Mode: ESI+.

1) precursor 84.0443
53.0026 9
55.0545 15
56.0497 347 C3H6N+ loss of CO
56.9650 6
67.0543 16
69.0573 5
84.0443 999 precursor
What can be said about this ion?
Likely formula C4H5NO ([M+H]+, ion C4H6NO+). Estimated probability 0.80. Retention time: 1.0 min.

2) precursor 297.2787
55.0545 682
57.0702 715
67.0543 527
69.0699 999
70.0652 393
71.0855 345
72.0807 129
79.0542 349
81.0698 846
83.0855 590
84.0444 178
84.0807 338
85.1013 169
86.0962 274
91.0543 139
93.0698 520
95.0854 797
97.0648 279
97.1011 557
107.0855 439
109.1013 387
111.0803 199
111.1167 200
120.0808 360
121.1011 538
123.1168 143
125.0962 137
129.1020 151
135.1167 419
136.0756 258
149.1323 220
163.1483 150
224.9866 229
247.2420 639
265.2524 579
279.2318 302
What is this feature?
Neutral losses: CH4O to 265.2524. Small ions: 125.0962 C8H13O+, 123.1168 C9H15+, 111.1167 C8H15+, 111.0803 C7H11O+, 109.1013 C8H13+, 97.1011 C7H13+, 97.0648 C6H9O+, 95.0854 C7H11+, 93.0698 C7H9+, 91.0543 C7H7+, 86.0962 C5H12N+, 85.1013 C6H13+, 84.0807 C5H10N+, 84.0444 C4H6NO+, 83.0855 C6H11+, 81.0698 C6H9+, 79.0542 C6H7+, 72.0807 C4H10N+, 71.0855 C5H11+, 70.0652 C4H8N+, 69.0699 C5H9+, 67.0543 C5H7+, 57.0702 C4H9+, 55.0545 C4H7+. Commonly read as 86.0962 (leucine or isoleucine immonium), 84.0807 (lysine or pipecolate immonium), 84.0444 (glutamate or glutamine fragment), though other structures fit. Retention time: 1.2 min.

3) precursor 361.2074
56.0498 144 C3H6N+
60.0443 77 C2H6NO+
60.0557 111
69.0699 88 C5H9+
70.0652 698 C4H8N+
72.0807 255 C4H10N+
74.0600 822 C3H8NO+
83.0604 210 C4H7N2+
84.0443 419 C4H6NO+
84.0808 187 C5H10N+
86.0963 999 C5H12N+
87.0552 89 C3H7N2O+
88.0389 77 C3H6NO2+
101.0711 100 C4H9N2O+
112.0867 103 C5H10N3+
116.0709 87 C5H10NO2+
119.0814 402 C4H11N2O2+
129.1019 127 C6H13N2O+
130.0644 61 C9H8N+
132.1019 172 C6H14NO2+
140.0708 91 C7H10NO2+
147.0759 74 C5H11N2O3+
157.1331 54 C8H17N2O+
173.1278 55 C8H17N2O2+ loss of C7H12N2O4
175.1192 178 C6H15N4O2+ loss of C9H14O4
186.1671 55
188.0695 69
195.0762 122 C9H11N2O3+ loss of C6H18N2O3
197.1277 71 C10H17N2O2+ loss of C5H12N2O4
212.1022 64 C9H14N3O3+ loss of C6H15NO3
230.0760 60 C8H12N3O5+ loss of C7H17NO
230.1133 583 C9H16N3O4+ loss of C6H13NO2
242.1494 136 C11H20N3O3+ loss of C4H9NO3
283.1266 54
343.1959 143
344.1746 77
Annotation?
[M+H]+ of C15H28N4O6; a weak lead is Thr-Gln-Ile, CCC(C)C(NC(=O)C(CCC(N)=O)NC(=O)C(N)C(C)O)C(=O)O or something close to it. Estimated probability 0.51. Retention time: 1.0 min.
Possible structures for C15H28N4O6 [M+H]+ (probability): Thr-Gln-Leu, CC(C)CC(NC(=O)C(CCC(N)=O)NC(=O)C(N)C(C)O)C(=O)O (0.17); Thr-Gln-Ile, CCC(C)C(NC(=O)C(CCC(N)=O)NC(=O)C(N)C(C)O)C(=O)O (0.09); none of these (0.74)

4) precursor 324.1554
56.0498 64 C3H6N+
60.0446 96 C2H6NO+
70.0651 104 C4H8N+
72.0808 75 C4H10N+
74.0600 125 C3H8NO+
83.0604 42 C4H7N2+
84.0443 124 C4H6NO+
84.0807 111 C5H10N+
86.0601 41 C4H8NO+
86.0964 134 C5H12N+
91.0542 53 C7H7+
110.0711 104 C5H8N3+
113.0708 68 C5H9N2O+
115.0865 218 C5H11N2O+
119.0489 52 C8H7O+
120.0807 999 C8H10N+
123.0436 41 C7H7O2+
129.1023 50 C6H13N2O+ loss of C9H9NO4
131.0814 106 C5H11N2O2+ loss of C10H11NO3
136.0756 369 C8H10NO+ loss of C7H12N2O4
143.0815 127 C6H11N2O2+ loss of C9H11NO3
156.0772 54 C6H10N3O2+ loss of C9H12O3
159.0760 106 C6H11N2O3+ loss of C9H11NO2
165.0546 142 C9H9O3+ loss of C6H13N3O2
166.0861 153 C9H12NO2+ loss of C6H10N2O3
177.1028 39
182.0812 278 C9H12NO3+ loss of C6H10N2O2
191.1180 148 C11H15N2O+ loss of C4H7NO4
200.9171 31
207.1128 81 C11H15N2O2+ loss of C4H7NO3
219.1133 91 C12H15N2O2+ loss of C3H7NO3
221.1275 21
235.1070 35
253.1181 85 C12H17N2O4+ loss of C3H5NO
306.1448 49 C15H20N3O4+ loss of H2O
324.1536 20 precursor
What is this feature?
[M+H]+ of C15H21N3O5; a weak lead is Ala-Ala-Tyr, CC(N)C(=O)NC(C)C(=O)NC(Cc1ccc(O)cc1)C(=O)O or something close to it. Estimated probability 0.61. Retention time: 1.1 min.
Possible structures for C15H21N3O5 [M+H]+ (probability): Ala-Ala-Tyr, CC(N)C(=O)NC(C)C(=O)NC(Cc1ccc(O)cc1)C(=O)O (0.61); none of these (0.39)

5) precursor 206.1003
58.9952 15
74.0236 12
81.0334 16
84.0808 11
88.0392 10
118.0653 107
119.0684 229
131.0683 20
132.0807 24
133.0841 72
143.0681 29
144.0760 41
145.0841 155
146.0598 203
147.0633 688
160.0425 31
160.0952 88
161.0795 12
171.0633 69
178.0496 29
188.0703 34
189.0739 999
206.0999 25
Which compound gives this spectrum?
Composition C11H13N2O2+; not identified further. The selected precursor is its M+1 isotope peak. Retention time: 1.0 min.

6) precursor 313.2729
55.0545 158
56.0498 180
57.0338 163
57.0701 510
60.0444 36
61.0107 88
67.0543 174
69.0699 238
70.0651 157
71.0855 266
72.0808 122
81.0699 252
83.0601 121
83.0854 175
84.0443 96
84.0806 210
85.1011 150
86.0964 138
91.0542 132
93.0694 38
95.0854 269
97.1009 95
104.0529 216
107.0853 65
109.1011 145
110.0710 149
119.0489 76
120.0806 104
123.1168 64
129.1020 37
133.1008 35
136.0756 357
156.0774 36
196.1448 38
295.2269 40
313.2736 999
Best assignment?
Small ions: 123.1168 C9H15+, 110.0710 C5H8N3+, 109.1011 C8H13+, 107.0853 C8H11+, 97.1009 C7H13+, 95.0854 C7H11+, 93.0694 C7H9+, 91.0542 C7H7+, 86.0964 C5H12N+, 85.1011 C6H13+, 84.0806 C5H10N+, 84.0443 C4H6NO+, 83.0854 C6H11+, 83.0601 C4H7N2+, 81.0699 C6H9+, 72.0808 C4H10N+, 71.0855 C5H11+, 70.0651 C4H8N+, 69.0699 C5H9+, 67.0543 C5H7+, 60.0444 C2H6NO+, 57.0701 C4H9+, 57.0338 C3H5O+, 56.0498 C3H6N+, 55.0545 C4H7+. Commonly read as 110.0710 (histidine immonium), 91.0542 (benzyl or tropylium), 86.0964 (leucine or isoleucine immonium), though other structures fit. Retention time: 1.1 min.

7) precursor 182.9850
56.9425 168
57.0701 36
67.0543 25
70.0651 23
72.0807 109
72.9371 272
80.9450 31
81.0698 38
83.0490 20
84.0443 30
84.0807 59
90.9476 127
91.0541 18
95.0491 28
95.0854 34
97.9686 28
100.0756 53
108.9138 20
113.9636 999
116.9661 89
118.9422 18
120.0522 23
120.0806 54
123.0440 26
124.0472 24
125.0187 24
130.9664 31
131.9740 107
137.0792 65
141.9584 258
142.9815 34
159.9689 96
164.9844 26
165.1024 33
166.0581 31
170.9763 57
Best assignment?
Reads as inorganic or metal-containing ion. Estimated probability 0.80. Retention time: 1.1 min.

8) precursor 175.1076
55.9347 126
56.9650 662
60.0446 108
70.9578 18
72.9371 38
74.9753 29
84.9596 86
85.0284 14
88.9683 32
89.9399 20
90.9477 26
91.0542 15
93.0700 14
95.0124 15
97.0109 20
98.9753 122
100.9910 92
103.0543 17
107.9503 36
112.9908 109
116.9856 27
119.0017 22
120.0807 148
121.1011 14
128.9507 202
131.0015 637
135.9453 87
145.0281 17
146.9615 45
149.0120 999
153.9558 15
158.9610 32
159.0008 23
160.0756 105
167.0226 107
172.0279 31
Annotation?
Composition C7H15N2O3+; not identified further. This scan alone may not settle the call. Some main peaks are unassigned, so the spectrum may be mixed. Retention time: 1.0 min.

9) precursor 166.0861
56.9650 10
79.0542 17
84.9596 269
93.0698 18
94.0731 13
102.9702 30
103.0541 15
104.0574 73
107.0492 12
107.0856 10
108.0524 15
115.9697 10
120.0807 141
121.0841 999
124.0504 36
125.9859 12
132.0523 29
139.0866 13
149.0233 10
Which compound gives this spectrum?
Ion formula probably C9H12NO2+. Some main peaks are unassigned, so the spectrum may be mixed. Retention time: 1.2 min.

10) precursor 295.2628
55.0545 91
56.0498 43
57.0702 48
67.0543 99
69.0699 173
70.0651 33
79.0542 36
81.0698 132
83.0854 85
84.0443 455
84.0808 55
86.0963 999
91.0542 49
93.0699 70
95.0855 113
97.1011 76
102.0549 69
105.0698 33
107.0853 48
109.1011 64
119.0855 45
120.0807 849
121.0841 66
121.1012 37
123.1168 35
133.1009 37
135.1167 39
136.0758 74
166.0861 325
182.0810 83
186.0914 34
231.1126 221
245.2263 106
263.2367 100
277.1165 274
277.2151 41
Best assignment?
Small ions: 109.1011 C8H13+, 97.1011 C7H13+, 95.0855 C7H11+, 93.0699 C7H9+, 86.0963 C5H12N+, 84.0808 C5H10N+, 84.0443 C4H6NO+, 83.0854 C6H11+, 81.0698 C6H9+, 69.0699 C5H9+, 67.0543 C5H7+, 55.0545 C4H7+. Commonly read as 86.0963 (leucine or isoleucine immonium), 84.0443 (glutamate or glutamine fragment), though other structures fit. Retention time: 1.2 min.

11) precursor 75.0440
56.9650 115
57.0338 999 C3H5O+ loss of H2O
58.0289 20
58.0372 16
75.0440 105 precursor
What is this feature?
Likely formula C3H6O2 ([M+H]+, ion C3H7O2+). Estimated probability 0.98. Retention time: 1.1 min.
Possible structures (probability): propionate, CCC(=O)O as [M+H]+ (0.21); Reuterin, O=CCCO as [M+H]+ (0.13); Hydroxyacetone, CC(=O)CO as [M+H]+ (0.11); Glycerol, OCC(O)CO as [M+H-H2O]+ (0.05); none of these (0.50)

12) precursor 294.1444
56.0497 47 C3H6N+
67.0542 19
70.0652 87 C4H8N+
72.0809 34
74.0601 17
81.0697 27
83.0603 383 C4H7N2+
84.0443 474 C4H6NO+
84.0807 111 C5H10N+
86.0963 47 C5H12N+
91.0537 15
95.0855 11
101.0709 69 C4H9N2O+ loss of C10H11NO3
103.0541 23
110.0710 29
120.0807 999 C8H10N+ loss of C6H10N2O4
129.0658 11
129.1021 33
130.0496 23
130.0651 10
131.0491 22
136.0755 24
147.0762 30
166.0861 282 C9H12NO2+ loss of C5H8N2O2
177.1020 37
186.0910 34
191.1178 37
208.9837 16
219.1120 24
230.1288 35
231.1126 176 C13H15N2O2+ loss of CH5NO2
259.1067 23
276.1341 442 C14H18N3O3+ loss of H2O
277.1180 280 C14H17N2O4+ loss of NH3
277.1487 10
294.1437 49 precursor
What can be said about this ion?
[M+H]+ of C14H19N3O4; a weak lead is Gln-Phe, NC(=O)CCC(N)C(=O)NC(Cc1ccccc1)C(=O)O or something close to it. Estimated probability 0.69. Retention time: 1.1 min.
Possible structures for C14H19N3O4 [M+H]+ (probability): Gln-Phe, NC(=O)CCC(N)C(=O)NC(Cc1ccccc1)C(=O)O (0.69); none of these (0.31)

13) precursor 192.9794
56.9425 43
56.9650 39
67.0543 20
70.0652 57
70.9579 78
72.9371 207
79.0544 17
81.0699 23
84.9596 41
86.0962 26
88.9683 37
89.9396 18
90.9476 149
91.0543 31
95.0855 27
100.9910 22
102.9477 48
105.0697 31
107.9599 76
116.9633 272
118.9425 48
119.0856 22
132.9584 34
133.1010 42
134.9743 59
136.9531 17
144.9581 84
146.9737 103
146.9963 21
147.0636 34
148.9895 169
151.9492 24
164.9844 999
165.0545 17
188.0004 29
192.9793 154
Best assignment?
Likely iron adduct ion: FeC4H9O5+. Estimated probability 0.93. Retention time: 1.1 min.

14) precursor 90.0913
56.9650 265
57.0575 11
70.0127 17
70.0652 61
72.0444 16
72.0808 999 C4H10N+ loss of H2O
79.0178 38
88.0230 13
90.0913 521 precursor
Which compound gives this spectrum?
[M+H]+ of C4H11NO; a weak lead is Dimethylethanolamine, CN(C)CCO or something close to it. Likely class: Organonitrogen compounds. Estimated probability 0.51. Retention time: 1.0 min.
Possible structures for C4H11NO [M+H]+ (probability): Dimethylethanolamine, CN(C)CCO (0.49); none of these (0.51)

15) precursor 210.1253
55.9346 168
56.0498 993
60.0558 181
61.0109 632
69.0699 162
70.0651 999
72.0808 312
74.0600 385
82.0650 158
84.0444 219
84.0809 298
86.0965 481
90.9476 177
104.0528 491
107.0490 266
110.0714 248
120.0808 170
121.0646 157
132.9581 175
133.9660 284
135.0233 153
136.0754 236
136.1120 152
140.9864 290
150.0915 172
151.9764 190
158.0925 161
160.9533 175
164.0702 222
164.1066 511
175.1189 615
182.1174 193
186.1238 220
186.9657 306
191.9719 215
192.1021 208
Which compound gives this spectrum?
Small ions: 164.1066 C10H14NO+, 158.0925 C6H12N3O2+, 150.0915 C9H12NO+, 136.1120 C9H14N+, 136.0754 C8H10NO+, 121.0646 C8H9O+, 120.0808 C8H10N+, 110.0714 C5H8N3+, 107.0490 C7H7O+, 86.0965 C5H12N+, 84.0809 C5H10N+, 84.0444 C4H6NO+, 82.0650 C5H8N+, 74.0600 C3H8NO+, 72.0808 C4H10N+, 70.0651 C4H8N+, 69.0699 C5H9+, 56.0498 C3H6N+. Commonly read as 136.0754 (tyrosine immonium), 120.0808 (phenylalanine immonium), 110.0714 (histidine immonium), though other structures fit. Retention time: 1.2 min.

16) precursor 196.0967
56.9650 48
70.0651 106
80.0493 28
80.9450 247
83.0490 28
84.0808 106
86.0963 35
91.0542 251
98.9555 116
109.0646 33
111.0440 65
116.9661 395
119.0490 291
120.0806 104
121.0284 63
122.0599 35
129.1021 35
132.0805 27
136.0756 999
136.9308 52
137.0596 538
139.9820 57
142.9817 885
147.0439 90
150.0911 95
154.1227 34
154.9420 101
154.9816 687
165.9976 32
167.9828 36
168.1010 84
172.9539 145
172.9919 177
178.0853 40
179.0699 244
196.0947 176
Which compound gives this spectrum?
Tentatively Tyrosine methyl ester, COC(=O)C(N)Cc1ccc(O)cc1 (C10H13NO3, [M+H]+). Retention time: 1.0 min.

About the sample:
Organism: Mus musculus
MS platform: Q Exactive
Sample metadata: health: uninfected; method: C8 reverse phase, positive ESI, Q Exactive Plus, ddMS2; material: stomach tissue; stomach position: right; time: 89 days
Study: Mice GIMap Stomach Positive
